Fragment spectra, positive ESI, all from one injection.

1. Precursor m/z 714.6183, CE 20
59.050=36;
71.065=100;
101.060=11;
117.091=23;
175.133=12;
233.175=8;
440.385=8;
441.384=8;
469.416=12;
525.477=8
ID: Tentative composition C47H81NNaO2+. This ion alone may not settle the call. Much of the strong signal is not assigned to this ion. tR 13.8 min.

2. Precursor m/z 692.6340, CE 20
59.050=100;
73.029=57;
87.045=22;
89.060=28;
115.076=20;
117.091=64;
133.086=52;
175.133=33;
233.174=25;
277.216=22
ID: Tentative composition C47H82NO2+. tR 13.8 min.
Peak formulas, by exact mass: 277.216 = C18H29O2+ | 117.091 = C6H13O2+ | 115.076 = C6H11O2+ | 87.045 = C4H7O2+ | 73.029 = C3H5O2+ | 59.050 = C3H7O+
Ranked candidates for C47H78O2 [M+NH4]+: CCCCCC=CCC=CCC=CCCCCC(=O)OC1CCC2(C)C(=CCC3C2CCC2(C)C(C(C)CCC(CC)C(C)C)CCC32)C1: 0.06 | CCCCCC=CCC=CCC=CCC=CCCCC(=O)OC1CCC2(C)C(CCC3C2CCC2(C)C(C(C)CCCC(C)C)CCC32)C1: 0.05 | none of these: 0.89

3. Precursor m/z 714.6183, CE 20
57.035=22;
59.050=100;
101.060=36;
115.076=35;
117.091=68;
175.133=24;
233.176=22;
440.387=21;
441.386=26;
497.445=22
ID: Tentative composition C47H81NNaO2+. This ion alone may not settle the call. tR 13.7 min.
Peak formulas, by exact mass: 117.091 = C6H13O2+ | 115.076 = C6H11O2+ | 101.060 = C5H9O2+ | 59.050 = C3H7O+ | 57.035 = C3H5O+

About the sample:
Organism or sample type: Homo sapiens
MS platform: Thermo Q Exactive Plus Orbitrap
Sample: clinical group: obese; material: adipose tissue; depot location: Visceral
Study: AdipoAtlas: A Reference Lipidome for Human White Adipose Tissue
